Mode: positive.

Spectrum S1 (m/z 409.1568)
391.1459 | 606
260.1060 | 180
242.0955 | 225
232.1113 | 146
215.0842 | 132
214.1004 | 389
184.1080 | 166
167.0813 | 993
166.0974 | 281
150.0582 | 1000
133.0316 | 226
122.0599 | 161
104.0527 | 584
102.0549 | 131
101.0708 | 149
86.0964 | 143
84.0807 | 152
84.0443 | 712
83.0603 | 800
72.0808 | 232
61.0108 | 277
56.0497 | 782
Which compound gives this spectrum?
Losses from the precursor: H2O to 391.1459. Likely Gln-Met-Met, CSCCC(NC(=O)C(CCSC)NC(=O)C(N)CCC(N)=O)C(=O)O or a close isomer (C15H28N4O5S2, [M+H]+). Retention 1.7 min.
Ranked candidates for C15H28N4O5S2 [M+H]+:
70% Gln-Met-Met, CSCCC(NC(=O)C(CCSC)NC(=O)C(N)CCC(N)=O)C(=O)O
6% Met-Gln-Met, CSCCC(N)C(=O)NC(CCC(N)=O)C(=O)NC(CCSC)C(=O)O
24% other

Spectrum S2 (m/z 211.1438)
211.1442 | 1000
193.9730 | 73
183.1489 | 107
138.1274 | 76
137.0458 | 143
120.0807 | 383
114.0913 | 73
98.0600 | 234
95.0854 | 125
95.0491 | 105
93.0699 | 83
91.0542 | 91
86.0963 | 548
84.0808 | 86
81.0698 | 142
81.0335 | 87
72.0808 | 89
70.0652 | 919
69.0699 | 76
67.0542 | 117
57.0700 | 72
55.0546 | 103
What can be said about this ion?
Losses from the precursor: CO to 183.1489, C3H9NO2 to 120.0807. Likely Cyclo(proline-leucine), CC(C)CC1NC(=O)C2CCCN2C1=O or a close isomer (C11H18N2O2, [M+H]+). Retention 1.9 min.
Ranked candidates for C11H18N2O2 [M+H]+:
35% Cyclo(proline-leucine), CC(C)CC1NC(=O)C2CCCN2C1=O
65% other

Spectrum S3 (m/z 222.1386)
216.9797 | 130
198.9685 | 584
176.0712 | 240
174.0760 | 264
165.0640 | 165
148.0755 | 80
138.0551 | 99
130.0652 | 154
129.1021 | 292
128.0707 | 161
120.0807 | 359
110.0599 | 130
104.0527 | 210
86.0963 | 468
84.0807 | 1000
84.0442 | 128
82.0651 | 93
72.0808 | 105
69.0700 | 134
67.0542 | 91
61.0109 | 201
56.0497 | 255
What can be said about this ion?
By mass alone: 129.1021 C6H13N2O+, 86.0963 C5H12N+, 84.0807 C5H10N+. Retention 1.8 min.

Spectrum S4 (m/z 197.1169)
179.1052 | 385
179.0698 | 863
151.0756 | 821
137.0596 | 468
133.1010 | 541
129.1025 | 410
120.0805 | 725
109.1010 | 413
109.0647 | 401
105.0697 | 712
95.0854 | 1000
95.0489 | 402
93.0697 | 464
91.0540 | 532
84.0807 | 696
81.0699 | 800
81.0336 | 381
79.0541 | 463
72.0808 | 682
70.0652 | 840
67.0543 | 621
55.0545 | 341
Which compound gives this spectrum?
Losses from the precursor: H2O to 179.1052, C2H6O to 151.0756, CH2O2 + H2O to 133.1010. By mass alone: 151.0756 C9H11O2+, 95.0854 C7H11+, 81.0699 C6H9+. Retention 1.7 min.

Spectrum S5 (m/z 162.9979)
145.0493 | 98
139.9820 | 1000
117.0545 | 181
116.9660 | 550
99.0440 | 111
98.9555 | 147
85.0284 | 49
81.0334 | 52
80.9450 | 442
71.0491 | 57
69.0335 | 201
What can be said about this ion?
Likely inorganic or metal-containing ion. A better scan would help confirm this. Retention 1.8 min.

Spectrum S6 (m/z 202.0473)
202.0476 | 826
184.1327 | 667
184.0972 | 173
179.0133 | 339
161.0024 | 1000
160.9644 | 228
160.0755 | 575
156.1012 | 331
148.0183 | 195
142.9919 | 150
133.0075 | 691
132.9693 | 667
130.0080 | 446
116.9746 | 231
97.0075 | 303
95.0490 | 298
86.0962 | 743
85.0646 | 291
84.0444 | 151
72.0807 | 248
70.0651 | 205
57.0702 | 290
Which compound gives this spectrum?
Composition C9H9NNaO3+; not identified further. This ion alone may not settle the call. Much of the strong signal is not assigned to this ion. Retention 1.7 min.

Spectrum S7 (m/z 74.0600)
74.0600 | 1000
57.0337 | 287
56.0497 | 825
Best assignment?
Losses from the precursor: NH3 to 57.0337, H2O to 56.0497. Ion C3H8NO+, likely [M+H]+ of C3H7NO; structure open. Retention 1.7 min.
Ranked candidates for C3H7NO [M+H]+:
32% Aminoacetone, CC(=O)CN
68% other

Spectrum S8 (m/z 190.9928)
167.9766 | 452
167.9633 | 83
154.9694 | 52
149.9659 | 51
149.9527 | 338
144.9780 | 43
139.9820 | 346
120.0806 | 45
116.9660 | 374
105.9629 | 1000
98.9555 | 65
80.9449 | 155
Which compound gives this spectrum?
Likely inorganic or metal-containing ion. Retention 1.7 min.

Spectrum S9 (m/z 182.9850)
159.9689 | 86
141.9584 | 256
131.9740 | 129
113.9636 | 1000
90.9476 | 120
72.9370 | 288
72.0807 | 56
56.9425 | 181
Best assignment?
Likely inorganic or metal-containing ion. Retention 1.7 min.

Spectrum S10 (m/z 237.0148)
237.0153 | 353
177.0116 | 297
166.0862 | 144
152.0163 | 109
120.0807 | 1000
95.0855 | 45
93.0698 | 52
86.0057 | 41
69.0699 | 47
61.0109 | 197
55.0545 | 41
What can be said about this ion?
Composition C10H9N2OS2+; not identified further. Much of the strong signal is not assigned to this ion. Retention 1.9 min.

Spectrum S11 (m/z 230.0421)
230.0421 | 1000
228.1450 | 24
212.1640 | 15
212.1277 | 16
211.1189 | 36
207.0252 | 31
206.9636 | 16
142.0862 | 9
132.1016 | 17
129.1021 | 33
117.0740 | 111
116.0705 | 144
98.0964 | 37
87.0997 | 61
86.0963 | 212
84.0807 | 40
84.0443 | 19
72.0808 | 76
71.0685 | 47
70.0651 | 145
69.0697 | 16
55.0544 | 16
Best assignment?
Composition C10H9NNaO4+; not identified further. This ion alone may not settle the call. Retention 2.0 min.

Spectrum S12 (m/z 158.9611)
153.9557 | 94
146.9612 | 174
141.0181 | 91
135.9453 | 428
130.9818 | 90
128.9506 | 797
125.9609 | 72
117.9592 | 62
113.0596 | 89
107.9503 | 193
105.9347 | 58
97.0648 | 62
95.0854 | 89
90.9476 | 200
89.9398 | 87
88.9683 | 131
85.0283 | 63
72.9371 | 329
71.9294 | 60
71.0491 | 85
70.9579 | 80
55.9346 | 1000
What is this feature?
Likely inorganic or metal-containing ion. Retention 1.7 min.

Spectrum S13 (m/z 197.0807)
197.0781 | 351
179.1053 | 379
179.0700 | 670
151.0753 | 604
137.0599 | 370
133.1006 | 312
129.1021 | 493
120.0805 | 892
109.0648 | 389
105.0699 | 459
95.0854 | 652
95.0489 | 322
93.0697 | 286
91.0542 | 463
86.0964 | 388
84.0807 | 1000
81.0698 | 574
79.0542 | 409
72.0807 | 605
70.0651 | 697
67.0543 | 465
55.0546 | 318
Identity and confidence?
Losses from the precursor: H2O to 179.0700, CH2O2 to 151.0753, C2H4O2 to 137.0599. By mass alone: 151.0753 C9H11O2+, 120.0805 C8H10N+, 95.0854 C7H11+. Retention 1.7 min.

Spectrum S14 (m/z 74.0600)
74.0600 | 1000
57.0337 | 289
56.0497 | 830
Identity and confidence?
Losses from the precursor: NH3 to 57.0337, H2O to 56.0497. [M+H]+ of C3H7NO; best candidate, uncertain: Aminoacetone, CC(=O)CN. Retention 1.9 min.
Ranked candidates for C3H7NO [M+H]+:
52% Aminoacetone, CC(=O)CN
48% other

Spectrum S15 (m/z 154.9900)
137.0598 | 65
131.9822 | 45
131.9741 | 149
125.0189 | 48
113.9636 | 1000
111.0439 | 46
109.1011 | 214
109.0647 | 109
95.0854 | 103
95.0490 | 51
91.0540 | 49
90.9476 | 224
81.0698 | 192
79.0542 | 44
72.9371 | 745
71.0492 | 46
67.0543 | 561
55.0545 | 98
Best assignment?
Reads as iron adduct ion (FeC4H7N2O+). Retention 1.7 min.

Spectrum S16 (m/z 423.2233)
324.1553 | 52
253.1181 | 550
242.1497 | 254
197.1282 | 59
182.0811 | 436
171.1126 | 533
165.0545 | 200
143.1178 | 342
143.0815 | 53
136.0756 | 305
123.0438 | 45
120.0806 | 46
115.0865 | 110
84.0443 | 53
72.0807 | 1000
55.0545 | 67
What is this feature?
Likely CC(NC(=O)C(C)NC(=O)C(N)C(C)C)C(=O)NC(Cc1ccc(O)cc1)C(=O)O or a close isomer (C20H30N4O6, [M+H]+). Retention 1.9 min.
Ranked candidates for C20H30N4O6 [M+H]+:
77% CC(NC(=O)C(C)NC(=O)C(N)C(C)C)C(=O)NC(Cc1ccc(O)cc1)C(=O)O
23% other

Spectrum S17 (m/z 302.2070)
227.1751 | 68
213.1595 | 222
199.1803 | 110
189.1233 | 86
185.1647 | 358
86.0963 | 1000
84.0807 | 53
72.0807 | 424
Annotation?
Tentatively Ile-Val-Ala, CCC(C)C(N)C(=O)NC(C(=O)NC(C)C(=O)O)C(C)C or a related isomer (C14H27N3O4, [M+H]+). Class: Polypeptides. Retention 1.7 min.
Ranked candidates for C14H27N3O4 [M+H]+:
24% Ile-Val-Ala, CCC(C)C(N)C(=O)NC(C(=O)NC(C)C(=O)O)C(C)C
4% Val-Ile-Ala, CCC(C)C(NC(=O)C(N)C(C)C)C(=O)NC(C)C(=O)O
3% Leu-Val-Ala, CC(C)CC(N)C(=O)NC(C(=O)NC(C)C(=O)O)C(C)C
69% other

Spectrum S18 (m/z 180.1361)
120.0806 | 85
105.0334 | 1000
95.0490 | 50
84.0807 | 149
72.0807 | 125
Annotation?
By mass alone: 120.0806 C8H10N+, 84.0807 C5H10N+, 72.0807 C4H10N+. Retention 1.9 min.

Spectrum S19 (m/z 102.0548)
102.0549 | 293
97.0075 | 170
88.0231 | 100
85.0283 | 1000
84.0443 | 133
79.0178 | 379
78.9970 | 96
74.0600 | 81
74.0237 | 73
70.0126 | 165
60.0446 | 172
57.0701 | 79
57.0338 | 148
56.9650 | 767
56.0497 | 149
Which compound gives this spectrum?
Losses from the precursor: NH3 to 85.0283, C2H2O to 60.0446, CH3NO to 57.0338, CH2O2 to 56.0497. Ion formula probably C4H8NO2+. Retention 1.8 min.

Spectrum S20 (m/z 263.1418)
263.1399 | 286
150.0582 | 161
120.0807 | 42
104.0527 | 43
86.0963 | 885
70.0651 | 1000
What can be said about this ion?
Ion C11H23N2O3S+, likely [M+H]+ of C11H22N2O3S; structure open. Retention 1.7 min.
Ranked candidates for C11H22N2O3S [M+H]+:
17% Leu-met, CSCCC(NC(=O)C(N)CC(C)C)C(=O)O
7% H-Ile-Met-OH, CCC(C)C(N)C(=O)NC(CCSC)C(=O)O
76% other

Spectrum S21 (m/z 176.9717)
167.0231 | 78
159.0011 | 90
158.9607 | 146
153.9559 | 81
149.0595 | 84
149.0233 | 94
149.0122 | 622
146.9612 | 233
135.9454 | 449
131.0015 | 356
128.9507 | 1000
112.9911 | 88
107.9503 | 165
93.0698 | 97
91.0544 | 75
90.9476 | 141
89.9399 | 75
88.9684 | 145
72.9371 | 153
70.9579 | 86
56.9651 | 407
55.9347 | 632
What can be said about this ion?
Likely inorganic or metal-containing ion. Retention 1.7 min.

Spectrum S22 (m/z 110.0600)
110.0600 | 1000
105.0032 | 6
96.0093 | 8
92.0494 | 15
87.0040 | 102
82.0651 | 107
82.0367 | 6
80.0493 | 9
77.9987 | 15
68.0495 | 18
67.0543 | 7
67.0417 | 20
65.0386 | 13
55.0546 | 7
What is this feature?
Losses from the precursor: H2O to 92.0494, CO to 82.0651, C2H2O to 68.0495, CH3NO to 65.0386. Ion formula probably C6H8NO+. Retention 1.9 min.

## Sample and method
Organism: Mus musculus
Acquired on: Q Exactive
Sample: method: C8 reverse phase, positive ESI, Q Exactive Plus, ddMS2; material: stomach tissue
Data set: Mice GIMap Stomach Positive
MassIVE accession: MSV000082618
